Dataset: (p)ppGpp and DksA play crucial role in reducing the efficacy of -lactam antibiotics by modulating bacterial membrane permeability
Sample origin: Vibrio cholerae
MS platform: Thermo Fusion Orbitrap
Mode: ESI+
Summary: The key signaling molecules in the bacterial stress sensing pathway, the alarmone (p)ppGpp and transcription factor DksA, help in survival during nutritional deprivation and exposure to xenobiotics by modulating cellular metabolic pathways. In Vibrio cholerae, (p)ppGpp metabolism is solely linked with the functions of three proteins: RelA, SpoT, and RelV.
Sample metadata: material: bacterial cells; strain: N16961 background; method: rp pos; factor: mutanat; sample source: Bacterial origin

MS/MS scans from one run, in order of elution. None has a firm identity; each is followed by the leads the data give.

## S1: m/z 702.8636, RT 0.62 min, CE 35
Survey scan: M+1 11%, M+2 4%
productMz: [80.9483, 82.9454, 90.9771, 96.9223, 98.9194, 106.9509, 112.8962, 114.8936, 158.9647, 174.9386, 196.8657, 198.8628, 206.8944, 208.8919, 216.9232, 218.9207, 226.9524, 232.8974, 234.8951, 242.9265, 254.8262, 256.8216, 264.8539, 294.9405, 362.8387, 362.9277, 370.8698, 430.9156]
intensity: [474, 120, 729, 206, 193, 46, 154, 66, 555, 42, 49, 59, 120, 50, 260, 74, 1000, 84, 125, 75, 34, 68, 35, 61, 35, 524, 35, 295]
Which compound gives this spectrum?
Probably not a sample metabolite as such: salt cluster ion, C10H10O20Na11+.

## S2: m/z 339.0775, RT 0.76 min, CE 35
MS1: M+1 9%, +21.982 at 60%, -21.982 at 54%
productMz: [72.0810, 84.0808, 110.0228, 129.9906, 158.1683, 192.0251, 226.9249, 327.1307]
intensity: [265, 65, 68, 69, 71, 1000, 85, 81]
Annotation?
Low-mass fragments fit 84.0808 C5H10N+, 72.0810 C4H10N+. No formula scored well. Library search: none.

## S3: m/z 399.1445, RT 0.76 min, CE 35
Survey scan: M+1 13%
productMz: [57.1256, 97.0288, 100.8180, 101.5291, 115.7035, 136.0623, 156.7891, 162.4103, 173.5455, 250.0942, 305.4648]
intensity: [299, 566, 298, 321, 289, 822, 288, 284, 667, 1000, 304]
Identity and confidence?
Composition C15H23N6O5S+; not identified further. Some main peaks are unassigned, so the spectrum may be mixed.

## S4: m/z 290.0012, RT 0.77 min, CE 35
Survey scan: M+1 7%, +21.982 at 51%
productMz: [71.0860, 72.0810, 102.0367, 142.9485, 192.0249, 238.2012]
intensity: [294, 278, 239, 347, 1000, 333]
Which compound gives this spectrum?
Mass differences fit H3PO4 to 192.0249. Low-mass fragments fit 72.0810 C4H10N+, 71.0860 C5H11+. No formula scored well. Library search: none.

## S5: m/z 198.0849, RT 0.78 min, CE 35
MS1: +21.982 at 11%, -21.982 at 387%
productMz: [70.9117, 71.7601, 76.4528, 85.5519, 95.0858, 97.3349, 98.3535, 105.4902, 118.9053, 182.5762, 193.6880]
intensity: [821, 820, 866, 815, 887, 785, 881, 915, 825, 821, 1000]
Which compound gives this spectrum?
Composition C6H13N3NaO3+; not identified further. This ion alone may not settle the call. Some main peaks are unassigned, so the spectrum may be mixed.

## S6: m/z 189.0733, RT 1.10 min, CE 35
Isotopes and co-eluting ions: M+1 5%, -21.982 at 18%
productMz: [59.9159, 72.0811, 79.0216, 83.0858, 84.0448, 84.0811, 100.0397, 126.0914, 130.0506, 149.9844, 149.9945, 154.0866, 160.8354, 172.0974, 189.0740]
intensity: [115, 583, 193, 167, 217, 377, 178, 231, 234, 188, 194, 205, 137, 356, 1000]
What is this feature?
Low-mass fragments fit 130.0506 C5H8NO3+, 84.0811 C5H10N+, 84.0448 C4H6NO+. Possible markers: 84.0811 (lysine or pipecolate immonium), 84.0448 (glutamate or glutamine fragment). No formula scored well. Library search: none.

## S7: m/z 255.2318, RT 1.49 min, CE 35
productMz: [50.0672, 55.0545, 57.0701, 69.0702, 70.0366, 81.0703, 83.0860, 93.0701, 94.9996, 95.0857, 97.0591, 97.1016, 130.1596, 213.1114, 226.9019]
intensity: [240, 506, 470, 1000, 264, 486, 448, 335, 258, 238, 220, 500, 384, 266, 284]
ann: [null, "C4H7+", "C4H9+ (loss of C12H22O2)", "C5H9+ (loss of C11H22O2)", null, "C6H9+ (loss of C10H22O2)", "C6H11+ (loss of C10H20O2)", "C7H9+ (loss of C9H22O2)", null, "C7H11+ (loss of C9H20O2)", null, "C7H13+ (loss of C9H18O2)", null, null, null]
Which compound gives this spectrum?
Ion C16H31O2+, likely [M+H]+ of C16H30O2; structure open. The spectrum may be mixed.

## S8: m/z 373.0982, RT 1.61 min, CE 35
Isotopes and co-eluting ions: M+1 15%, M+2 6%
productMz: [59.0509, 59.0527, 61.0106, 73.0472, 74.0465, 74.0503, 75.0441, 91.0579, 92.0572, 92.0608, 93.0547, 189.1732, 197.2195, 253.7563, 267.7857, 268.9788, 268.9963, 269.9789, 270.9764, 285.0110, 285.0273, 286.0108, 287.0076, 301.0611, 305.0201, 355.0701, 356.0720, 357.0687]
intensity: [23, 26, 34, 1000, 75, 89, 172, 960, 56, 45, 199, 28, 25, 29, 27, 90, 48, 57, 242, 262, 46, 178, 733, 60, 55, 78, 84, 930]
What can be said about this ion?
Likely siloxane background ion.

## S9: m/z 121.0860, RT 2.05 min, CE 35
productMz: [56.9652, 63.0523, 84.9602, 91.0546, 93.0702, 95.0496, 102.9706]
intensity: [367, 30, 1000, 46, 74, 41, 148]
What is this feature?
Tentative composition C5H13O3+. This ion alone may not settle the call. Some main peaks are unassigned, so the spectrum may be mixed. The spectrum may be mixed.

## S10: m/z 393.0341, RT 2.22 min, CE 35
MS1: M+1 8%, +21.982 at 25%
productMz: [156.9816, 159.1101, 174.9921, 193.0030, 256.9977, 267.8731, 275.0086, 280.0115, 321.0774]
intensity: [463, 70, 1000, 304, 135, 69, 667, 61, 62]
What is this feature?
Formula candidates: C10H19O12P2+ (82% of fragment height). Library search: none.

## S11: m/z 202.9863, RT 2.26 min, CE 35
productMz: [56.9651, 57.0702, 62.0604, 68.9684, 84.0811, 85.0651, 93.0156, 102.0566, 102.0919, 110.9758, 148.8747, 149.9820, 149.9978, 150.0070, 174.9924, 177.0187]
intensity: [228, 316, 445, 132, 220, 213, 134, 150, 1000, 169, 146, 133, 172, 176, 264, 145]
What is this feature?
No formula scored well. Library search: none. The spectrum may be mixed.

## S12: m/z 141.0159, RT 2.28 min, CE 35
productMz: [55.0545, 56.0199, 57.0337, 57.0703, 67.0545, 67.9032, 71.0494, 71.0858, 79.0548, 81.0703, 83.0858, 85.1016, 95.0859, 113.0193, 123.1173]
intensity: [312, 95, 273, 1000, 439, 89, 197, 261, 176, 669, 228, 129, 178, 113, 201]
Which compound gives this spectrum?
Low-mass fragments fit 57.0337 C3H5O+. No formula scored well. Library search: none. The spectrum may be mixed.

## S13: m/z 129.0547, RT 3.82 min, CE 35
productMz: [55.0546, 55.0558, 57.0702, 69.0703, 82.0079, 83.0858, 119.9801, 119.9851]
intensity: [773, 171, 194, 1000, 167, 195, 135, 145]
ann: ["C4H7+ (loss of C2H2O3)", null, "C4H9+ (loss of C2O3)", null, null, null, null, null]
Annotation?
Ion C6H9O3+, likely [M+H]+ of C6H8O3; structure open. The spectrum may be mixed.

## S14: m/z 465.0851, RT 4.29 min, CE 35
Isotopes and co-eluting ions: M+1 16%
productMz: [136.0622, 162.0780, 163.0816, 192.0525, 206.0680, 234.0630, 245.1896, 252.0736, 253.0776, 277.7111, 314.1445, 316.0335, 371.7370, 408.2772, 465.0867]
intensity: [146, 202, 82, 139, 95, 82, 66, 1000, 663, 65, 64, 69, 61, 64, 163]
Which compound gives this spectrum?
[M+H]+ of C14H18N5O11P, probably N(6)-(1,2-dicarboxyethyl)-AMP, O=C(O)CC(Nc1ncnc2c1ncn2C1OC(COP(=O)(O)O)C(O)C1O)C(=O)O. Class: Purine nucleotides. What was isolated is the M+1 isotope of that ion.

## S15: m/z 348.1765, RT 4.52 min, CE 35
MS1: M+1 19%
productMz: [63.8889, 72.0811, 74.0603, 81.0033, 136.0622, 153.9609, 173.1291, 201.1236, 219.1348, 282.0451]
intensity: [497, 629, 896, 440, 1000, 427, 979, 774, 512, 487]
ann: [null, "C4H10N+", "C3H8NO+", null, null, null, "C8H17N2O2+ (loss of C6H9NO5)", "C9H17N2O3+ (loss of C5H9NO4)", "C9H19N2O4+ (loss of C5H7NO3)", null]
What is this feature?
Ion C14H26N3O7+, likely [M+H]+ of C14H25N3O7; structure open. This scan alone may not settle the call.
